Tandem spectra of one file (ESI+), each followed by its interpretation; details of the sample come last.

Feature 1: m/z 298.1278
280.1178 [1.00] C14H18NO5+ (loss of H2O) / 234.1132 [0.48] C13H16NO3+ (loss of CH2O2 + H2O) / 262.1046 [0.33] C14H16NO4+ (loss of 2 H2O) / 281.1228 [0.23] / 162.0912 [0.13] C10H12NO+ / 120.0790 [0.08] C8H10N+ / 244.0948 [0.08] / 232.0612 [0.07] C12H10NO4+ (loss of C2H10O2) /
235.1124 [0.07] / 262.0041 [0.07] / 156.0818 [0.06] C11H10N+ / 157.0896 [0.06] / 148.1122 [0.06] C10H14N+ / 296.1632 [0.06]
Interpretation: Likely formula C14H19NO6 ([M+H]+, ion C14H20NO6+). A better scan would help confirm this. Estimated probability 0.72. RT 34 s.

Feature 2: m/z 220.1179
220.1180 [1.00] C9H18NO5+ (precursor) / 132.1024 [0.65] C6H14NO2+ (loss of C3H4O3) / 90.0538 [0.52] C3H8NO2+ / 173.1309 [0.36] / 86.0984 [0.34] C5H12N+ / 175.0836 [0.28] / 184.0941 [0.25] / 201.1233 [0.22] /
158.0604 [0.13] / 203.0789 [0.10] / 103.0748 [0.08] C5H11O2+ / 109.0149 [0.08] C2H5O5+ / 164.1093 [0.08] / 158.0212 [0.08]
Interpretation: Best ion formula, uncertain: C9H18NO5+. Estimated probability 0.79. RT 35 s.
Possible structures for C9H17NO5 [M+H]+ (probability): 0.28 pantothenic acid, CC(C)(CO)C(O)C(=O)NCCC(=O)O; 0.72 something else

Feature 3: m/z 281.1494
136.0749 [1.00] C8H10NO+ / 116.0722 [0.43] C5H10NO2+ / 281.1499 [0.35] C14H21N2O4+ (precursor) / 104.0513 [0.35] C7H6N+ / 264.1221 [0.22] C14H18NO4+ (loss of NH3) / 150.0564 [0.21] C8H8NO2+ / 216.1336 [0.16] / 136.0338 [0.14] /
264.0170 [0.12] / 95.0841 [0.12] C7H11+ / 121.0676 [0.11] / 175.1233 [0.11] C11H15N2+ / 215.9218 [0.11] / 172.9577 [0.10]
Interpretation: Likely formula C14H20N2O4 ([M+H]+, ion C14H21N2O4+). Class: Carboxylic acids and derivatives. A better scan would help confirm this. Estimated probability 0.80. RT 39 s.

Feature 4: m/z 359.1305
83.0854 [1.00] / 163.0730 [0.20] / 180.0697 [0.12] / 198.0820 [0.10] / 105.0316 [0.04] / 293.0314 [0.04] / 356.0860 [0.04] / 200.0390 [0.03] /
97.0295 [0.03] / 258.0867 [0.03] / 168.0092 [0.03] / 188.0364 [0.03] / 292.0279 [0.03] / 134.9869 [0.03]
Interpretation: Small ions: 83.0854 C6H11+. No formula scored well. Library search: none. RT 48 s.

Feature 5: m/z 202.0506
122.0931 [1.00] C6H13NNa+ (loss of SO3) / 202.0493 [0.25] C6H13NNaO3S+ (precursor) / 140.1024 [0.14] / 119.9702 [0.07] / 120.9702 [0.05] / 141.0649 [0.05] / 182.9998 [0.05] / 184.1030 [0.04] /
184.1326 [0.04] / 83.0828 [0.04] / 117.0184 [0.04] / 139.0702 [0.04] / 196.9833 [0.04] / 170.0971 [0.04]
Interpretation: Tentatively Cyclamate, O=S(=O)(O)NC1CCCCC1 (C6H13NO3S, [M+Na]+). A better scan would help confirm this. Estimated probability 0.69. RT 49 s.
Possible structures for C6H13NO3S [M+Na]+ (probability): 0.69 Cyclamate, O=S(=O)(O)NC1CCCCC1; 0.31 something else

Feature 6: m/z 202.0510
122.0943 [1.00] C6H13NNa+ (loss of SO3) / 202.0503 [0.15] C6H13NNaO3S+ (precursor) / 197.0108 [0.12] / 123.0981 [0.11] / 137.9805 [0.09] / 119.9722 [0.08] / 83.0818 [0.07] / 102.0914 [0.07] C5H12NO+ (loss of CHNaO2S) /
157.9837 [0.07] / 86.0939 [0.05] / 140.1094 [0.05] / 102.0556 [0.05] C4H8NO2+ (loss of C2H5NaOS) / 120.9699 [0.04] / 186.1444 [0.04]
Interpretation: Likely Cyclamate, O=S(=O)(O)NC1CCCCC1 (C6H13NO3S, [M+Na]+). A better scan would help confirm this. Estimated probability 0.86. RT 50 s.
Possible structures for C6H13NO3S [M+Na]+ (probability): 0.86 Cyclamate, O=S(=O)(O)NC1CCCCC1; 0.14 something else

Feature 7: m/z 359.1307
83.0856 [1.00] C6H11+ / 180.0685 [0.12] C6H14NO3S+ / 198.0814 [0.10] C6H16NO4S+ / 163.0768 [0.08] C10H11O2+ / 84.0881 [0.07] / 129.0570 [0.02]
Interpretation: Best ion formula, uncertain: C12H27N2O6S2+. This ion alone may not settle the call. Estimated probability 0.58. RT 50 s.

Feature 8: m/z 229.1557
229.1551 [1.00] C11H21N2O3+ (precursor) / 116.0690 [0.54] C5H10NO2+ / 86.0959 [0.24] C5H12N+ / 121.0637 [0.21] C8H9O+ / 103.0803 [0.09] / 87.1006 [0.08] / 173.9891 [0.08] / 225.1751 [0.07] /
149.0330 [0.07] / 217.1225 [0.06] / 211.0991 [0.06] / 105.0317 [0.06] C7H5O+ / 117.0709 [0.06] / 112.8998 [0.05]
Interpretation: Likely formula C11H20N2O3 ([M+H]+, ion C11H21N2O3+). Class: Carboxylic acids and derivatives. Estimated probability 0.77. RT 51 s.
Possible structures for C11H20N2O3 [M+H]+ (probability): 0.08 H-Ile-Pro-OH, CCC(C)C(N)C(=O)N1CCCC1C(=O)O; 0.07 Leucylproline, CC(C)CC(N)C(=O)N1CCCC1C(=O)O; 0.85 something else

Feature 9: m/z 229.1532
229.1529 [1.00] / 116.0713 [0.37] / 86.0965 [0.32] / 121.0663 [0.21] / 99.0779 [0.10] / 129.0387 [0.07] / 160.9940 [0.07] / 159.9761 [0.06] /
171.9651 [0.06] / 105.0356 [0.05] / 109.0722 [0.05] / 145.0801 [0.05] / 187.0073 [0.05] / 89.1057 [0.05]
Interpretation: Composition C11H21N2O3+; not identified further. A better scan would help confirm this. RT 52 s.

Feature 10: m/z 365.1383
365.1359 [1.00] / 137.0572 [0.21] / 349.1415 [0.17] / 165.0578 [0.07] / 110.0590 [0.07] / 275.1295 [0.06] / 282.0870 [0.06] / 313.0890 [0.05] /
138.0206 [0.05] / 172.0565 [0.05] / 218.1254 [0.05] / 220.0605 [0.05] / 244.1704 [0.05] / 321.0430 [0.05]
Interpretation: Best ion formula, uncertain: C20H22NaO5+. This ion alone may not settle the call. RT 53 s.

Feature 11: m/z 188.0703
188.0696 [1.00] C11H10NO2+ (precursor) / 146.0590 [0.38] C9H8NO+ (loss of C2H2O) / 144.0813 [0.15] C10H10N+ (loss of CO2) / 118.0646 [0.12] C8H8N+ (loss of C3H2O2) / 170.0605 [0.10] C11H8NO+ (loss of H2O) / 181.9530 [0.10] / 114.0511 [0.08] / 143.0718 [0.06] /
123.9479 [0.06] / 141.0872 [0.06] / 131.9725 [0.06] / 152.0876 [0.05] / 146.9615 [0.05] / 126.0535 [0.05]
Interpretation: Best ion formula, uncertain: C11H10NO2+. Estimated probability 0.84. RT 54 s.

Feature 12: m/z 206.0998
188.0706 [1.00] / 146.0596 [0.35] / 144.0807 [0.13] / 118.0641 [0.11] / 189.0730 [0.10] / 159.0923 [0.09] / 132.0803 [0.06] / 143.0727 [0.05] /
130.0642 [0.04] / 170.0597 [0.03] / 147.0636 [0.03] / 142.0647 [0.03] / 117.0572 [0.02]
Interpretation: Best ion formula, uncertain: C15H12N+. Possibly formed in the source. Much of the strong signal is not assigned to this ion. RT 56 s.

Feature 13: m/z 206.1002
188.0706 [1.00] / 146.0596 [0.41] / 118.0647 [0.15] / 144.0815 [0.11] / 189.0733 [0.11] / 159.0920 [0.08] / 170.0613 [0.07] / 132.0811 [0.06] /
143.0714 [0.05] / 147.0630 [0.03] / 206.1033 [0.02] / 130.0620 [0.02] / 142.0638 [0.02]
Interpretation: Best ion formula, uncertain: C15H12N+. Possibly formed in the source. Much of the strong signal is not assigned to this ion. RT 57 s.

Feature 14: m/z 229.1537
116.0691 [1.00] C5H10NO2+ / 86.0963 [0.71] C5H12N+ / 229.1541 [0.65] C11H21N2O3+ (precursor) / 83.0482 [0.09] C5H7O+ / 186.9559 [0.09] / 187.0032 [0.08] / 117.0733 [0.07] / 105.0322 [0.06] C7H5O+ /
128.1177 [0.06] / 163.9498 [0.06] / 133.1008 [0.05] C10H13+ (loss of CH8N2O3) / 225.0198 [0.05] / 118.0774 [0.05] / 98.0591 [0.05] C5H8NO+
Interpretation: Likely formula C11H20N2O3 ([M+H]+, ion C11H21N2O3+). Class: Carboxylic acids and derivatives. Estimated probability 0.80. RT 58 s.
Possible structures for C11H20N2O3 [M+H]+ (probability): 0.13 H-Ile-Pro-OH, CCC(C)C(N)C(=O)N1CCCC1C(=O)O; 0.08 Leucylproline, CC(C)CC(N)C(=O)N1CCCC1C(=O)O; 0.79 something else

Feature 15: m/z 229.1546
116.0701 [1.00] C5H10NO2+ / 229.1553 [0.67] C11H21N2O3+ (precursor) / 86.0952 [0.39] C5H12N+ / 105.0340 [0.17] C7H5O+ / 118.0735 [0.06] / 117.0706 [0.05] / 211.0906 [0.04] / 163.9368 [0.04] /
185.9866 [0.04] / 217.0284 [0.04] / 145.0479 [0.03] / 181.9561 [0.03] / 186.9494 [0.03] / 116.0012 [0.03]
Interpretation: Likely formula C11H20N2O3 ([M+H]+, ion C11H21N2O3+). Class: Carboxylic acids and derivatives. Estimated probability 0.89. RT 58 s.
Possible structures for C11H20N2O3 [M+H]+ (probability): 0.21 H-Ile-Pro-OH, CCC(C)C(N)C(=O)N1CCCC1C(=O)O; 0.06 Leucylproline, CC(C)CC(N)C(=O)N1CCCC1C(=O)O; 0.73 something else

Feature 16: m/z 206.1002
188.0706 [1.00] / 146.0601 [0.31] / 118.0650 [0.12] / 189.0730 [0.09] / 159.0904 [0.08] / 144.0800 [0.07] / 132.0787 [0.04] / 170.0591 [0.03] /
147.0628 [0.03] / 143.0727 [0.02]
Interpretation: Best ion formula, uncertain: C15H12N+. Possibly formed in the source. Much of the strong signal is not assigned to this ion. RT 59 s.

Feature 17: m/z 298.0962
136.0616 [1.00] C5H6N5+ / 298.1000 [0.23] C11H16N5O3S+ (precursor) / 152.0539 [0.09] C8H10NS+ / 160.0735 [0.08] C5H10N3O3+ / 164.0463 [0.07] C7H6N3O2+ / 97.1025 [0.07] C7H13+ / 118.0040 [0.07] / 188.1359 [0.07] /
275.9669 [0.07] / 107.0458 [0.06] C2H7N2O3+ / 141.1229 [0.06] / 153.9950 [0.06] C6H4NO2S+ / 228.9115 [0.06] / 197.9995 [0.06]
Interpretation: Tentatively 5'-methylthioadenosine, CSCC1OC(n2cnc3c(N)ncnc32)C(O)C1O (C11H15N5O3S, [M+H]+). A better scan would help confirm this. Estimated probability 0.68. RT 61 s.
Possible structures for C11H15N5O3S [M+H]+ (probability): 0.68 5'-methylthioadenosine, CSCC1OC(n2cnc3c(N)ncnc32)C(O)C1O; 0.32 something else

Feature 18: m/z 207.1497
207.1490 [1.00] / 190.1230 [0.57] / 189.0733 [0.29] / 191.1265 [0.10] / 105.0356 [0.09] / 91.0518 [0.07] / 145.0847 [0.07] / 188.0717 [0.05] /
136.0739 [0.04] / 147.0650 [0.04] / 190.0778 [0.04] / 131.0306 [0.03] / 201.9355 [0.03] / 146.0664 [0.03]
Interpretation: Composition C12H19N2O+; not identified further. A better scan would help confirm this. RT 62 s.

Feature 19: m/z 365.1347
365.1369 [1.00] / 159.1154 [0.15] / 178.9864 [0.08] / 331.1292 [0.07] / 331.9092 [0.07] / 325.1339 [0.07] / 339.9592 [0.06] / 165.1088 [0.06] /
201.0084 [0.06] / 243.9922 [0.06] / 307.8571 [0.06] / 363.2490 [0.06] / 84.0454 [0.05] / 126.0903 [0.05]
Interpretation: Best ion formula, uncertain: C20H22NaO5+. This ion alone may not settle the call. RT 70 s.

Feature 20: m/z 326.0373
326.0370 [1.00] C11H12N5O3S2+ (precursor) / 261.0341 [0.22] / 308.0303 [0.20] C11H10N5O2S2+ (loss of H2O) / 246.0419 [0.19] C10H8N5OS+ (loss of CH4O2S) / 233.0368 [0.16] / 279.0386 [0.13] / 235.0284 [0.10] C9H7N4O2S+ (loss of C2H5NOS) / 201.0259 [0.10] C6H9N4S2+ /
280.9944 [0.08] / 225.0210 [0.08] / 295.0184 [0.07] / 264.0044 [0.07] / 324.1831 [0.07] / 234.9759 [0.07]
Interpretation: Best ion formula, uncertain: C11H12N5O3S2+. Estimated probability 0.61. RT 87 s.
Possible structures for C11H11N5O3S2 [M+H]+ (probability): 0.40 Urothion, CSc1c(C(O)CO)sc2nc3nc(N)[nH]c(=O)c3nc12; 0.60 something else

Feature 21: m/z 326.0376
326.0384 [1.00] C11H12N5O3S2+ (precursor) / 279.9939 [0.42] C9H6N5O2S2+ (loss of C2H6O) / 308.0262 [0.42] C11H10N5O2S2+ (loss of H2O) / 295.0217 [0.22] / 246.0425 [0.21] C10H8N5OS+ (loss of CH4O2S) / 252.0015 [0.21] C8H6N5OS2+ (loss of C3H6O2) / 261.0306 [0.21] / 233.0345 [0.19] /
309.0220 [0.10] / 234.0440 [0.09] C9H8N5OS+ (loss of C2H4O2S) / 260.0145 [0.09] / 265.0044 [0.09] / 203.0327 [0.08] / 232.0268 [0.08] C9H6N5OS+ (loss of C2H6O2S)
Interpretation: Best ion formula, uncertain: C11H12N5O3S2+. Estimated probability 0.67. RT 89 s.
Possible structures for C11H11N5O3S2 [M+H]+ (probability): 0.44 Urothion, CSc1c(C(O)CO)sc2nc3nc(N)[nH]c(=O)c3nc12; 0.56 something else

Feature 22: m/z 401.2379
187.1058 [1.00] C8H15N2O3+ / 399.3086 [0.39] / 188.1112 [0.24] / 187.1427 [0.18] C9H19N2O2+ / 149.0547 [0.14] C4H9N2O4+ / 151.0354 [0.13] C3H7N2O5+ / 242.9879 [0.13] / 314.9435 [0.12] /
311.9026 [0.12] / 346.1351 [0.12] / 158.0256 [0.11] / 161.0119 [0.11] / 180.0706 [0.11] / 345.8294 [0.11]
Interpretation: Likely formula C18H32N4O6 ([M+H]+, ion C18H33N4O6+). A better scan would help confirm this. Estimated probability 0.72. RT 90 s.

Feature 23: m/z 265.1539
265.1536 [1.00] C14H21N2O3+ (precursor) / 177.0543 [0.65] C10H9O3+ (loss of C4H12N2) / 248.1277 [0.36] C14H18NO3+ (loss of NH3) / 145.0248 [0.22] / 166.0813 [0.15] / 249.1360 [0.12] / 104.0561 [0.10] / 116.0652 [0.10] /
120.0804 [0.10] C8H10N+ / 89.1064 [0.08] C4H13N2+ / 178.0557 [0.08] / 182.9969 [0.08] / 177.0271 [0.06] / 121.0801 [0.06]
Interpretation: Likely Feruloylputrescine, COc1cc(C=CC(=O)NCCCCN)ccc1O or a close isomer (C14H20N2O3, [M+H]+). Estimated probability 0.76. RT 109 s.
Possible structures for C14H20N2O3 [M+H]+ (probability): 0.47 Feruloylputrescine, COc1cc(C=CC(=O)NCCCCN)ccc1O; 0.10 COc1ccc(C=CC(=O)NCCCCN)cc1O; 0.43 something else

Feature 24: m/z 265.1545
177.0541 [1.00] C10H9O3+ (loss of C4H12N2) / 265.1537 [0.88] / 248.1287 [0.61] C14H18NO3+ (loss of NH3) / 145.0280 [0.47] C9H5O2+ / 178.0579 [0.25] / 166.0827 [0.22] / 249.1298 [0.20] / 117.0338 [0.12] C8H5O+ /
246.0561 [0.10] / 109.1024 [0.10] C8H13+ / 105.0352 [0.10] C7H5O+ / 202.1248 [0.09] C13H16NO+ (loss of CH5NO2) / 100.0724 [0.09] / 120.0797 [0.09] C8H10N+
Interpretation: Likely Feruloylputrescine, COc1cc(C=CC(=O)NCCCCN)ccc1O or a close isomer (C14H20N2O3, [M+H]+). Estimated probability 0.76. RT 110 s.
Possible structures for C14H20N2O3 [M+H]+ (probability): 0.47 Feruloylputrescine, COc1cc(C=CC(=O)NCCCCN)ccc1O; 0.26 COc1ccc(C=CC(=O)NCCCCN)cc1O; 0.27 something else

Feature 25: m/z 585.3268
314.1708 [1.00] / 585.3215 [0.60] C26H45N6O9+ (precursor) / 217.1178 [0.21] / 171.1138 [0.17] C8H15N2O2+ / 415.2058 [0.12] C19H31N2O8+ / 315.1687 [0.11] / 337.0946 [0.10] C16H17O8+ / 567.3026 [0.08] /
381.9753 [0.08] / 214.1162 [0.07] / 99.0899 [0.07] C5H11N2+ / 416.2351 [0.07] / 199.1054 [0.07] C4H15N4O5+ / 218.1130 [0.06] C8H16N3O4+
Interpretation: Likely formula C26H44N6O9 ([M+H]+, ion C26H45N6O9+). A better scan would help confirm this. Estimated probability 0.91. RT 111 s.
Possible structures for C26H44N6O9 [M+H]+ (probability): 0.14 CC(N)C(=O)NC(C(=O)NC(C(=O)N1CCCC1C(=O)N1CCCC1C(=O)NC(C(=O)O)C(C)O)C(C)O)C(C)C (in silico); 0.86 something else

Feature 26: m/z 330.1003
149.0591 [1.00] C9H9O2+ / 166.0327 [0.69] / 330.1024 [0.54] C14H20NO6S+ (precursor) / 129.0555 [0.33] C6H9O3+ / 139.0199 [0.14] C7H7OS+ / 147.0660 [0.13] C6H11O4+ / 85.0301 [0.11] C4H5O2+ / 105.0305 [0.10] /
120.0815 [0.09] C8H10N+ / 184.0430 [0.07] C8H10NO2S+ / 166.0034 [0.06] / 135.0682 [0.05] / 133.0524 [0.05] / 324.1596 [0.05]
Interpretation: Best ion formula, uncertain: C14H20NO6S+. Estimated probability 0.64. RT 117 s.

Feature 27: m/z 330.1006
166.0318 [1.00] C8H8NOS+ / 330.1007 [0.75] C14H20NO6S+ (precursor) / 149.0590 [0.34] C9H9O2+ / 129.0541 [0.33] C6H9O3+ / 85.0280 [0.32] C4H5O2+ / 184.0441 [0.18] C8H10NO2S+ / 147.0646 [0.17] C6H11O4+ / 139.0202 [0.12] C7H7OS+ /
167.0336 [0.08] / 133.0516 [0.05] / 126.0129 [0.05] / 83.0480 [0.04] C5H7O+ / 168.0270 [0.04] / 132.0449 [0.03]
Interpretation: Best ion formula, uncertain: C14H20NO6S+. Estimated probability 0.64. RT 118 s.

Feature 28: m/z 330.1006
166.0315 [1.00] C8H8NOS+ / 330.1000 [0.80] C14H20NO6S+ (precursor) / 149.0602 [0.51] C9H9O2+ / 129.0546 [0.27] C6H9O3+ / 85.0279 [0.25] C4H5O2+ / 139.0208 [0.17] C7H7OS+ / 184.0439 [0.14] C8H10NO2S+ / 167.0369 [0.12] /
147.0649 [0.10] C6H11O4+ / 133.0515 [0.05] / 126.0131 [0.04] / 201.1225 [0.04] / 150.0601 [0.03] / 105.0354 [0.03]
Interpretation: Best ion formula, uncertain: C14H20NO6S+. Estimated probability 0.64. RT 119 s.

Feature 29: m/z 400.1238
400.1268 [1.00] C17H22NO10+ (precursor) / 238.0682 [0.75] / 340.1056 [0.54] C15H18NO8+ (loss of C2H4O2) / 179.0354 [0.53] C9H7O4+ / 220.0609 [0.52] C11H10NO4+ / 178.0497 [0.50] C9H8NO3+ / 298.0948 [0.48] C13H16NO7+ / 280.0834 [0.30] C13H14NO6+ /
182.0431 [0.28] C8H8NO4+ / 203.1385 [0.19] / 383.1942 [0.19] / 150.0526 [0.16] / 149.0590 [0.14] C9H9O2+ / 134.0615 [0.14] C8H8NO+
Interpretation: Best ion formula, uncertain: C17H22NO10+. This ion alone may not settle the call. Estimated probability 0.70. RT 125 s.

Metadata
Species: Homo sapiens
MS platform: impact
Extract: ethanol-water (9:1)
Clinical group: healthy
Material: feces
Time: day 0
Method: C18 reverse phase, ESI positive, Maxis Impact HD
Study: Malawi Legume Study
